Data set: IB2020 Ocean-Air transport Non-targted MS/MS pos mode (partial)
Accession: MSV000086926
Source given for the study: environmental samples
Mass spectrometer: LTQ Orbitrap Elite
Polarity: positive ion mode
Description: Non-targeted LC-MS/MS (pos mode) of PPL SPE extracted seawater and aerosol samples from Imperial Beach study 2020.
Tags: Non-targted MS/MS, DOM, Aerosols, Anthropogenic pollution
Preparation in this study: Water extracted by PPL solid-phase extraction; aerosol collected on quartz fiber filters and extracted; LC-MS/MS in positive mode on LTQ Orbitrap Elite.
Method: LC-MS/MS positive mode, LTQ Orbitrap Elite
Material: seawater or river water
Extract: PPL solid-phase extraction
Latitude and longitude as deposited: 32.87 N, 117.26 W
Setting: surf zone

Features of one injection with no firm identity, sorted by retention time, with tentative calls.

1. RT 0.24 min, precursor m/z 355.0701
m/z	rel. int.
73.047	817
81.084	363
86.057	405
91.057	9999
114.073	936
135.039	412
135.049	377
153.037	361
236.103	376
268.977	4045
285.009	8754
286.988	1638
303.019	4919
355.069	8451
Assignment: Reads as siloxane background ion. This scan alone may not settle the call.

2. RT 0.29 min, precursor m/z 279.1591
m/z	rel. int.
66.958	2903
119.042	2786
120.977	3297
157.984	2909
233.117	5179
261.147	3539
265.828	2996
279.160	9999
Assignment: Best ion formula, uncertain: C16H23O4+.

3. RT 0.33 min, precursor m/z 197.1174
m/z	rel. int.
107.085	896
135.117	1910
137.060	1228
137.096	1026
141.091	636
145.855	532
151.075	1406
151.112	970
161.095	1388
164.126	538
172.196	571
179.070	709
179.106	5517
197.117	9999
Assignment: Likely Loliolide, CC1(C)CC(O)CC2(C)OC(=O)C=C12 or a close isomer (C11H16O3, [M+H]+). Class: Benzofurans.
Peak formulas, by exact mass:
m/z 107.085 C8H11+ loss of C3H6O3
m/z 135.117 C10H15+ loss of CH2O3
m/z 137.060 C8H9O2+ loss of C3H8O
m/z 137.096 C9H13O+ loss of C2H4O2
m/z 141.091 C8H13O2+ loss of C3H4O
m/z 151.075 C9H11O2+ loss of C2H6O
m/z 161.095 C11H13O+ loss of 2 H2O
m/z 179.106 C11H15O2+ loss of H2O
m/z 197.117 C11H17O3+ (precursor)
Structure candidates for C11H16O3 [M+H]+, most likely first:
Loliolide, CC1(C)CC(O)CC2(C)OC(=O)C=C12 (41%)
other (59%)

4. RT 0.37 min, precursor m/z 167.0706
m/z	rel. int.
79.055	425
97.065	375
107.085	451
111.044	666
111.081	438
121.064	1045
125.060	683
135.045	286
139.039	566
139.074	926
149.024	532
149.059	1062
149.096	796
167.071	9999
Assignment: Ion C9H11O3+, likely [M+H]+ of C9H10O3; structure open.
Peak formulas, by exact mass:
m/z 79.055 C6H7+ loss of C3H4O3
m/z 97.065 C6H9O+ loss of C3H2O2
m/z 111.044 C6H7O2+ loss of C3H4O
m/z 111.081 C7H11O+ loss of C2O2
m/z 121.064 C8H9O+ loss of CH2O2
m/z 125.060 C7H9O2+ loss of C2H2O
m/z 139.039 C7H7O3+ loss of C2H4
m/z 139.074 C8H11O2+ loss of CO
m/z 149.059 C9H9O2+ loss of H2O
m/z 167.071 C9H11O3+ (precursor)

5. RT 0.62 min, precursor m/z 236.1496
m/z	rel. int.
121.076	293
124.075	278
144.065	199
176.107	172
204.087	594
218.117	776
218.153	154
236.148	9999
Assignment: By mass alone: 121.076 C7H9N2+.

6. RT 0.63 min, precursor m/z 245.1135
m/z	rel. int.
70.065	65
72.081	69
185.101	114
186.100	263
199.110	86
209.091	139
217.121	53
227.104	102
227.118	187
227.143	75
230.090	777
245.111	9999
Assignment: Ion C10H17N2O5+, likely [M+H]+ of C10H16N2O5; structure open. This scan alone may not settle the call.
Peak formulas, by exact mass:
m/z 70.065 C4H8N+
m/z 72.081 C4H10N+
m/z 209.091 C10H13N2O3+ loss of 2 H2O
m/z 230.090 C9H14N2O5+•
m/z 245.111 C10H17N2O5+ (precursor)
Structure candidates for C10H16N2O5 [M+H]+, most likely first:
Palythine, COC1=C(N)CC(O)(CO)CC1=NCC(=O)O (47%)
other (53%)

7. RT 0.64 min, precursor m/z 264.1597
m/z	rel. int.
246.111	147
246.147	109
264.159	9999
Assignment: Composition C15H22NO3+; not identified further. This scan alone may not settle the call.

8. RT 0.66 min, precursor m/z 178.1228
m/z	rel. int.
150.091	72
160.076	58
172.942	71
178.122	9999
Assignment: Best ion formula, uncertain: C11H16NO+. This scan alone may not settle the call.

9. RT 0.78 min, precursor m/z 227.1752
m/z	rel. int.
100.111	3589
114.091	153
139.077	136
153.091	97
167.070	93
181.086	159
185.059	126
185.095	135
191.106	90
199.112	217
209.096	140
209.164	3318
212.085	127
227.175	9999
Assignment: Ion C12H23N2O2+, likely [M+H]+ of C12H22N2O2; structure open.
Peak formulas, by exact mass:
m/z 100.111 C6H14N+
m/z 114.091 C6H12NO+
m/z 209.164 C12H21N2O+ loss of H2O
m/z 227.175 C12H23N2O2+ (precursor)
Structure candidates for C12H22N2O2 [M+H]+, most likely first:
1,8-diazacyclotetradeca-7,14-diene-7,14-diol, OC1=NCCCCCC(O)=NCCCCC1 (42%)
1,8-diazacyclotetradecane-2,7-dione, O=C1CCCCC(=O)NCCCCCCN1 (11%)
6-(3,4,5,6-tetrahydro-2H-azepin-7-ylamino)hexanoic acid, O=C(O)CCCCCNC1=NCCCCC1 (6%)
other (41%)

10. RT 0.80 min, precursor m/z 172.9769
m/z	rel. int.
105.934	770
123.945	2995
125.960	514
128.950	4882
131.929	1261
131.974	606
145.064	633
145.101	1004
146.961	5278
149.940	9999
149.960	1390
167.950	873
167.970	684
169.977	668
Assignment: Reads as inorganic or metal-containing ion.

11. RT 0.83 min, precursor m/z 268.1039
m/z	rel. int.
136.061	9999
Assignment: [M+H]+ of C10H13N5O4, probably Adenosine, Nc1ncnc2c1ncn2C1OC(CO)C(O)C1O. This scan alone may not settle the call.
Peak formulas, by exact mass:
m/z 136.061 C5H6N5+ protonated adenine
Structure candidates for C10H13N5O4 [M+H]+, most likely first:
Adenosine, Nc1ncnc2c1ncn2C1OC(CO)C(O)C1O (70%)
other (30%)

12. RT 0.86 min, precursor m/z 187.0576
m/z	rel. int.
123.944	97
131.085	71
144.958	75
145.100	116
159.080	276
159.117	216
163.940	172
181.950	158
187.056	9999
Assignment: Reads as inorganic or metal-containing ion. This scan alone may not settle the call.

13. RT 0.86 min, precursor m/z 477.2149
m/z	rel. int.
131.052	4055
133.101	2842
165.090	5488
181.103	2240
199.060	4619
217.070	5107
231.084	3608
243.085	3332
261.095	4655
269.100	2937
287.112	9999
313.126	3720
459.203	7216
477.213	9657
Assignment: Mass differences fit H2O to 459.203. By mass alone: 165.090 C10H13O2+, 133.101 C10H13+. Tentative formulas, best first: C22H37O9S+, score 0.27.

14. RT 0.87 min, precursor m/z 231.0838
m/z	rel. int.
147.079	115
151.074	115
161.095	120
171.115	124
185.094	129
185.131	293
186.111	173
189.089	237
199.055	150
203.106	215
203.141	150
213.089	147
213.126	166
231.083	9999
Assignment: Composition C8H16NaO6+; not identified further. Another ion of the same compound would help confirm this.

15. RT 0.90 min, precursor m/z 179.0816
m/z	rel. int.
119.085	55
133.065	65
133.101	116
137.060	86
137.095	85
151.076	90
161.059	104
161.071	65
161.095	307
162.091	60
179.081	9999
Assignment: Mass differences fit H2O to 161.071.
